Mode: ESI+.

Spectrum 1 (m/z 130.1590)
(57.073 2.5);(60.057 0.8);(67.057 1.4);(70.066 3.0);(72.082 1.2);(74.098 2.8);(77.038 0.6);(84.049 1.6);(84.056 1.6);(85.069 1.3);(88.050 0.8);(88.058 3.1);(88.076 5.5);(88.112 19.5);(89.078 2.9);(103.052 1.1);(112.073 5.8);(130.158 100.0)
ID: The ion is C8H20N+. It comes off at 6 s.

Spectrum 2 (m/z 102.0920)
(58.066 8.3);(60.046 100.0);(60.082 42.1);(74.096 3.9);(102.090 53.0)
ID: Tentative composition C5H12NO+. It comes off at 20 s.

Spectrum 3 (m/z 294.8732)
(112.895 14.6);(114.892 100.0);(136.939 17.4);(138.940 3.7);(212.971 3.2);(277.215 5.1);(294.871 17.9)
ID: Likely inorganic or metal-containing ion. It comes off at 27 s.

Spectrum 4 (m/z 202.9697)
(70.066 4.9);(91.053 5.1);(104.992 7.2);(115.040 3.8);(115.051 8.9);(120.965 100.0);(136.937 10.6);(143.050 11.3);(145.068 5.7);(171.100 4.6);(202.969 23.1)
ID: Likely salt cluster ion: C4H6O4Na2K+. A better scan would help confirm this. It comes off at 30 s.

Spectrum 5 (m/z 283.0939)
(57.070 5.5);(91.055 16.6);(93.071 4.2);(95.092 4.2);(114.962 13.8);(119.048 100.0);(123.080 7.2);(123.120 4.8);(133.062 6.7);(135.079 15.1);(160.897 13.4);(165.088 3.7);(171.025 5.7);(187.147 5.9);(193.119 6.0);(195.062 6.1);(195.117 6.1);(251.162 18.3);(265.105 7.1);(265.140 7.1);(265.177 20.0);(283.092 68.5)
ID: Tentative composition C15H16NaO4+. It comes off at 30 s.
Assigned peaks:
  57.070 = C4H9+
  119.048 = C8H7O+
  123.080 = C8H11O+
  133.062 = C7H10NaO+
  135.079 = C9H11O+
  195.062 = C8H12NaO4+ (loss of C7H4)
  283.092 = precursor

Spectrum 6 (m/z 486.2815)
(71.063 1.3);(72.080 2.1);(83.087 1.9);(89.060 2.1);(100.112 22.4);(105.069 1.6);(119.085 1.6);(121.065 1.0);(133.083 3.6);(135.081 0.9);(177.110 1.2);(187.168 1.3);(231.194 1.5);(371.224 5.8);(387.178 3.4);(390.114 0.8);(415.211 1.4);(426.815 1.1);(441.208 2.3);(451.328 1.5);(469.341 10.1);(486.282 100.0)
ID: Fragments with one fitting formula: 119.085 C9H11+, 105.069 C8H9+, 100.112 C6H14N+, 89.060 C4H9O2+, 72.080 C4H10N+. It comes off at 34 s.

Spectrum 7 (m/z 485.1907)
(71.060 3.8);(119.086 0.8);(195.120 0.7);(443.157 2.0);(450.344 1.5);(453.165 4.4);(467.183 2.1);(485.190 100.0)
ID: [M+H]+ of C23H30F2N2O5S; best candidate, uncertain: COC(CN(C)C(=O)c1ccccc1F)C(C)CN(C(C)CO)S(=O)(=O)c1ccc(F)cc1. It comes off at 42 s.
Structure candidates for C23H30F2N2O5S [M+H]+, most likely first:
  59% COC(CN(C)C(=O)c1ccccc1F)C(C)CN(C(C)CO)S(=O)(=O)c1ccc(F)cc1
  41% something else
Assigned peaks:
  71.060 = C3H7N2+
  443.157 = C21H27F2NO5S+•
  453.165 = C22H27F2N2O4S+ (loss of CH4O)
  467.183 = C23H29F2N2O4S+ (loss of H2O)
  485.190 = precursor

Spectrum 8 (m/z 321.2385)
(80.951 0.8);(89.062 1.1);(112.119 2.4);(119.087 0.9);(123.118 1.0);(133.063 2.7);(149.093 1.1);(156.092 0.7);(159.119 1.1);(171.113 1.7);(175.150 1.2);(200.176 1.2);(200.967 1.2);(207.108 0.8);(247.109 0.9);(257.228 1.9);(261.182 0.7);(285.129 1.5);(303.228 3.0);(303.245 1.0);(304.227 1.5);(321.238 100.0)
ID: The ion is C18H34NaO3+. Another ion of the same compound would help confirm this. It comes off at 53 s.

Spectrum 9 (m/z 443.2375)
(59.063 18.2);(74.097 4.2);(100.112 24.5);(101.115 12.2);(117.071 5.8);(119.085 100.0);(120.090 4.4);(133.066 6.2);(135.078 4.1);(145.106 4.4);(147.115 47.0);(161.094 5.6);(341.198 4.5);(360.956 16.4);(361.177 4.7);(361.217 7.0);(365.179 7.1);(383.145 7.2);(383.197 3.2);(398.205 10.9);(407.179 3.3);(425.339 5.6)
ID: Fragments with one fitting formula: 119.085 C9H11+, 117.071 C9H9+, 100.112 C6H14N+. It comes off at 53 s.

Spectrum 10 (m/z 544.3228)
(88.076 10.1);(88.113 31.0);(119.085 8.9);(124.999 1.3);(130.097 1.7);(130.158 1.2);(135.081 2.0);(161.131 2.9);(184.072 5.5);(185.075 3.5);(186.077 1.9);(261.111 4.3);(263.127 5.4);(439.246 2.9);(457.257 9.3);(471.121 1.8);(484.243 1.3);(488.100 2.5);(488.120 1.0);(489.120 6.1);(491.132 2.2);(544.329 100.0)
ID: Fragments with one fitting formula: 88.113 C5H14N+, 88.076 C4H10NO+. It comes off at 54 s.

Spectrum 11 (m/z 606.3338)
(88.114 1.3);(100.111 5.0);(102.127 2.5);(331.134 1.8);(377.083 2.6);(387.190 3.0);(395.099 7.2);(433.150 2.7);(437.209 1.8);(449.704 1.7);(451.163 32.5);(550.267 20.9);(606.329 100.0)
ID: Fragments with one fitting formula: 102.127 C6H16N+, 100.111 C6H14N+. It comes off at 55 s.

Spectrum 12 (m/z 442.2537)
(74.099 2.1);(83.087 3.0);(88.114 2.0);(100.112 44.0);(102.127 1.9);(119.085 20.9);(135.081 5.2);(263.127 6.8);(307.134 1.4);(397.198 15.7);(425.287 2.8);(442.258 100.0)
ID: Fragments with one fitting formula: 119.085 C9H11+, 100.112 C6H14N+. It comes off at 56 s.

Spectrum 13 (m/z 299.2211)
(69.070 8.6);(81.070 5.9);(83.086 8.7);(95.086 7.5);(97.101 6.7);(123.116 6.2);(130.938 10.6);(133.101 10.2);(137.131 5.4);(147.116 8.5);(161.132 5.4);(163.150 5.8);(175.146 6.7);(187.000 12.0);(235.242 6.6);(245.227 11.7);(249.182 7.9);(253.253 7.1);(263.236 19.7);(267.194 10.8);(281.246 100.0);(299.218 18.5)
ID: Mass differences fit CH4O to 267.194. Fragments with one fitting formula: 97.101 C7H13+, 95.086 C7H11+, 83.086 C6H11+, 81.070 C6H9+, 69.070 C5H9+. It comes off at 58 s.

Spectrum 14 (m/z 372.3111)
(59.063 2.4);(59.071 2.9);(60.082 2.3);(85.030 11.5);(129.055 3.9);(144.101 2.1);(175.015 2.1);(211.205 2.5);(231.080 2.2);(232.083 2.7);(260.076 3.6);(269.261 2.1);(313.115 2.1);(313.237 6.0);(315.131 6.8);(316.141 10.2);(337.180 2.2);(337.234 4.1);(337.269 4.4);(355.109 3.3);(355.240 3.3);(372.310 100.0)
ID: Tentative composition C21H42NO4+. It comes off at 61 s.

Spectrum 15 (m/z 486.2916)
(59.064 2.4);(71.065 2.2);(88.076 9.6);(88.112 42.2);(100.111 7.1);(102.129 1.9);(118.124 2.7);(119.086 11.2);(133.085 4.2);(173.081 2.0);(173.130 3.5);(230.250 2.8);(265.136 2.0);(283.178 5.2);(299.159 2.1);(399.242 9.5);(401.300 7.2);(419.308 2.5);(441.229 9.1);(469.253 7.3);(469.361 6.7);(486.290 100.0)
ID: Fragments with one fitting formula: 119.086 C9H11+, 100.111 C6H14N+, 88.112 C5H14N+, 88.076 C4H10NO+. It comes off at 64 s.

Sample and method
Species: Ovis aries
Material: plasma
Dose: medium
Treatment: gestational BPA
Project: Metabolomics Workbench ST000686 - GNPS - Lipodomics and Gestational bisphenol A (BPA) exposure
